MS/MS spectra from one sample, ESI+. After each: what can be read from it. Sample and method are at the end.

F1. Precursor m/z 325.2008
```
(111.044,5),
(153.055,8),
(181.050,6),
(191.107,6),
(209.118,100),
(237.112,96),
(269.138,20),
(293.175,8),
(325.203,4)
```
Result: Likely formula C18H28O5 ([M+H]+, ion C18H29O5+). Estimated probability 0.84. Observed at 607 s.
Annotated peaks: m/z 325.203 C18H29O5+ (precursor); m/z 293.175 C17H25O4+ (CH4O lost); m/z 269.138 C14H21O5+ (C4H8 lost); m/z 237.112 C13H17O4+ (C5H12O lost); m/z 209.118 C12H17O3+; m/z 191.107 C12H15O2+; m/z 181.050 C9H9O4+; m/z 153.055 C8H9O3+; m/z 111.044 C6H7O2+

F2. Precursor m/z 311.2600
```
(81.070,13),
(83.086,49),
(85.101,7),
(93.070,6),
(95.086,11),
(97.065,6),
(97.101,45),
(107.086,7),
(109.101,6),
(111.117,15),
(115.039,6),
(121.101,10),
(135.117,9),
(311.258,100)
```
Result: A weak lead: MG 16:1, C19H36O4, [M+H-H2O]+. Estimated probability 0.77. Observed at 617 s.
Annotated peaks: m/z 311.258 C19H35O3+ (precursor); m/z 135.117 C10H15+; m/z 121.101 C9H13+; m/z 115.039 C5H7O3+; m/z 111.117 C8H15+; m/z 109.101 C8H13+; m/z 107.086 C8H11+; m/z 97.101 C7H13+; m/z 97.065 C6H9O+; m/z 95.086 C7H11+; m/z 93.070 C7H9+; m/z 85.101 C6H13+; m/z 83.086 C6H11+; m/z 81.070 C6H9+

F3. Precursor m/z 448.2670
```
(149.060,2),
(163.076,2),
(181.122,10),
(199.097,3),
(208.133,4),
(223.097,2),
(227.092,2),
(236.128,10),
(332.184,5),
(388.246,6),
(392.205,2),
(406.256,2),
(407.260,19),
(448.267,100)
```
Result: Tentative composition C23H39NNaO6+. This ion alone may not settle the call. Estimated probability 0.68. Observed at 636 s.
Annotated peaks: m/z 448.267 C23H39NNaO6+ (precursor); m/z 406.256 C21H37NNaO5+ (C2H2O lost); m/z 392.205 C19H31NNaO6+ (C4H8 lost); m/z 388.246 C21H35NNaO4+ (C2H4O2 lost); m/z 332.184 C17H27NNaO4+; m/z 236.128 C13H18NO3+; m/z 227.092 C11H15O5+; m/z 223.097 C12H15O4+; m/z 208.133 C12H18NO2+; m/z 199.097 C10H15O4+; m/z 181.122 C11H17O2+; m/z 163.076 C10H11O2+; m/z 149.060 C9H9O2+

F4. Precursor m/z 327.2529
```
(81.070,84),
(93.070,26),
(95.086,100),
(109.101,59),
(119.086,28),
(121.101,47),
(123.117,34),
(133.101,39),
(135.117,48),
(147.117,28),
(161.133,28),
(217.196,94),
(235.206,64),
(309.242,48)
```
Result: A weak lead: MG 16:2, C19H34O4, [M+H]+. Estimated probability 0.68. Observed at 588 s.
Annotated peaks: m/z 309.242 C19H33O3+ (H2O lost); m/z 235.206 C16H27O+ (C3H8O3 lost); m/z 217.196 C16H25+; m/z 161.133 C12H17+; m/z 147.117 C11H15+; m/z 135.117 C10H15+; m/z 133.101 C10H13+; m/z 123.117 C9H15+; m/z 121.101 C9H13+; m/z 119.086 C9H11+; m/z 109.101 C8H13+; m/z 95.086 C7H11+; m/z 93.070 C7H9+; m/z 81.070 C6H9+

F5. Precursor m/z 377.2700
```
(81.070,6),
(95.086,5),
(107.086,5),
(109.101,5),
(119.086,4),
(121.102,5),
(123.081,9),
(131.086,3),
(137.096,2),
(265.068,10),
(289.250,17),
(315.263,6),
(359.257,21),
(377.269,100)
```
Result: Low-mass fragments fit 137.096 C9H13O+, 131.086 C10H11+, 123.081 C8H11O+, 121.102 C9H13+, 119.086 C9H11+, 109.101 C8H13+, 107.086 C8H11+, 95.086 C7H11+, 81.070 C6H9+. Observed at 624 s.

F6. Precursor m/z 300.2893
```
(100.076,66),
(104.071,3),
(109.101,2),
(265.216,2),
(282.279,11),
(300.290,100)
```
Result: Probably SPB 18:1;O2, C18H37NO2, as [M+H]+. Estimated probability 0.86. Observed at 600 s.
Annotated peaks: m/z 300.290 C18H38NO2+ (precursor); m/z 282.279 C18H36NO+ (H2O lost); m/z 104.071 C4H10NO2+; m/z 100.076 C5H10NO+

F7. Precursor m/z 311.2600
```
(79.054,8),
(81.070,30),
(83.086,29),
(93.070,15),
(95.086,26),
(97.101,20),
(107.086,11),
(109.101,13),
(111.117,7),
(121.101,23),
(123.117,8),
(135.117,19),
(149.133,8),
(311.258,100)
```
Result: A weak lead: MG 16:1, C19H36O4, [M+H-H2O]+. Estimated probability 0.77. Observed at 593 s.
Annotated peaks: m/z 311.258 C19H35O3+ (precursor); m/z 149.133 C11H17+; m/z 135.117 C10H15+; m/z 123.117 C9H15+; m/z 121.101 C9H13+; m/z 111.117 C8H15+; m/z 109.101 C8H13+; m/z 107.086 C8H11+; m/z 97.101 C7H13+; m/z 95.086 C7H11+; m/z 93.070 C7H9+; m/z 83.086 C6H11+; m/z 81.070 C6H9+; m/z 79.054 C6H7+

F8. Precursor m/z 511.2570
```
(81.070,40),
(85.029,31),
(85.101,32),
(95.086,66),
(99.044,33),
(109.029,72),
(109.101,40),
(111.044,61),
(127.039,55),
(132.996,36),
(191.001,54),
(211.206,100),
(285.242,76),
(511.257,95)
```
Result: Probably SQMG 14:0, C23H44O11S, as [M+H-H2O]+. Estimated probability 0.75. Observed at 574 s.
Annotated peaks: m/z 511.257 C23H43O10S+ (precursor); m/z 285.242 C17H33O3+; m/z 211.206 C14H27O+; m/z 191.001 C6H7O5S+; m/z 132.996 C4H5O3S+; m/z 127.039 C6H7O3+; m/z 111.044 C6H7O2+; m/z 109.101 C8H13+; m/z 109.029 C6H5O2+; m/z 99.044 C5H7O2+; m/z 95.086 C7H11+; m/z 85.101 C6H13+; m/z 85.029 C4H5O2+; m/z 81.070 C6H9+

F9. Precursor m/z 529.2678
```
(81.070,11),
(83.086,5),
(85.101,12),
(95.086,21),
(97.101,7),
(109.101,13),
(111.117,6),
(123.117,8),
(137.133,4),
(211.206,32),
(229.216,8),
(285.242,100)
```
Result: Probably SQMG 14:0, C23H44O11S, as [M+H]+. Estimated probability 0.83. Observed at 579 s.
Annotated peaks: m/z 285.242 C17H33O3+; m/z 229.216 C14H29O2+; m/z 211.206 C14H27O+; m/z 137.133 C10H17+; m/z 123.117 C9H15+; m/z 111.117 C8H15+; m/z 109.101 C8H13+; m/z 97.101 C7H13+; m/z 95.086 C7H11+; m/z 85.101 C6H13+; m/z 83.086 C6H11+; m/z 81.070 C6H9+

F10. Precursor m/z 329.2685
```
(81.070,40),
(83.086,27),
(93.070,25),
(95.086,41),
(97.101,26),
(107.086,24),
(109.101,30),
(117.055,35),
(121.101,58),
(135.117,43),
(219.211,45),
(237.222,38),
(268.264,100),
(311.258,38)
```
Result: Composition C19H37O4+; not identified further. Likely class: Glycerolipids. Estimated probability 1.00. Observed at 587 s.
Annotated peaks: m/z 311.258 C19H35O3+ (H2O lost); m/z 237.222 C16H29O+ (C3H8O3 lost); m/z 219.211 C16H27+; m/z 135.117 C10H15+; m/z 121.101 C9H13+; m/z 117.055 C5H9O3+; m/z 109.101 C8H13+; m/z 107.086 C8H11+; m/z 97.101 C7H13+; m/z 95.086 C7H11+; m/z 93.070 C7H9+; m/z 83.086 C6H11+; m/z 81.070 C6H9+

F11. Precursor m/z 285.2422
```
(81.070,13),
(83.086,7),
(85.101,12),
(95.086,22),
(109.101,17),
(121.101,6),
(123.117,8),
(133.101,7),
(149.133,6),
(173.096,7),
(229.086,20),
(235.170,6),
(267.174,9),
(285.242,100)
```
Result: Tentative composition C17H33O3+. Estimated probability 0.78. Observed at 590 s.
Annotated peaks: m/z 285.242 C17H33O3+ (precursor); m/z 149.133 C11H17+; m/z 133.101 C10H13+; m/z 123.117 C9H15+; m/z 121.101 C9H13+; m/z 109.101 C8H13+; m/z 95.086 C7H11+; m/z 85.101 C6H13+; m/z 83.086 C6H11+; m/z 81.070 C6H9+

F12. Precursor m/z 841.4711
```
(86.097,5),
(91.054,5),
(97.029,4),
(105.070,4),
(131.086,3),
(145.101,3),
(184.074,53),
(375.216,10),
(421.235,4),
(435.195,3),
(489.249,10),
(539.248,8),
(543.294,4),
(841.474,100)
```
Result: Low-mass fragments fit 131.086 C10H11+, 105.070 C8H9+, 97.029 C5H5O2+, 91.054 C7H7+, 86.097 C5H12N+. Observed at 626 s.

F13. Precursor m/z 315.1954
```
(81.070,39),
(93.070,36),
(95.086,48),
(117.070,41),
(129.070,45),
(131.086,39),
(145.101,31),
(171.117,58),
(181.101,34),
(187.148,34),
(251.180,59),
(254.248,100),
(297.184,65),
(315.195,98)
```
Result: Composition C20H27O3+; not identified further. Estimated probability 1.00. Observed at 571 s.
Annotated peaks: m/z 315.195 C20H27O3+ (precursor); m/z 251.180 C19H23+ (CH2O2 + H2O lost); m/z 187.148 C14H19+; m/z 181.101 C14H13+; m/z 171.117 C13H15+; m/z 145.101 C11H13+; m/z 131.086 C10H11+; m/z 129.070 C10H9+; m/z 117.070 C9H9+; m/z 95.086 C7H11+; m/z 93.070 C7H9+; m/z 81.070 C6H9+

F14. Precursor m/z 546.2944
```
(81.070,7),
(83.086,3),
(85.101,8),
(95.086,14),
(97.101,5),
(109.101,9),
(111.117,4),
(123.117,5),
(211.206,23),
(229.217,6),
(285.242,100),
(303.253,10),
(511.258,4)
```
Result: A weak lead: SQMG 14:0, C23H44O11S, [M+NH4]+. Estimated probability 0.67. Observed at 575 s.
Annotated peaks: m/z 303.253 C17H35O4+; m/z 285.242 C17H33O3+; m/z 229.217 C14H29O2+; m/z 211.206 C14H27O+; m/z 123.117 C9H15+; m/z 111.117 C8H15+; m/z 109.101 C8H13+; m/z 97.101 C7H13+; m/z 95.086 C7H11+; m/z 85.101 C6H13+; m/z 81.070 C6H9+

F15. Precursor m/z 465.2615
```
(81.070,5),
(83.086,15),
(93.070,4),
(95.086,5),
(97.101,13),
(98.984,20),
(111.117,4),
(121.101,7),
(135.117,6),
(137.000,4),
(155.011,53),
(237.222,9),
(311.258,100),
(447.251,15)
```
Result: Tentative composition C22H42O8P+. Estimated probability 0.81. Observed at 618 s.
Annotated peaks: m/z 447.251 C22H40O7P+ (H2O lost); m/z 311.258 C19H35O3+; m/z 237.222 C16H29O+; m/z 155.011 C3H8O5P+; m/z 135.117 C10H15+; m/z 121.101 C9H13+; m/z 111.117 C8H15+; m/z 98.984 H4O4P+; m/z 97.101 C7H13+; m/z 95.086 C7H11+; m/z 83.086 C6H11+; m/z 81.070 C6H9+

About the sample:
Organism or sample type: Pseudo-nitzschia multiseries
MS platform: Q-Exactive
Material: culture dissolved organic matter
Extract: unfiltered
Title: Pseudonitzschia Metabolomes
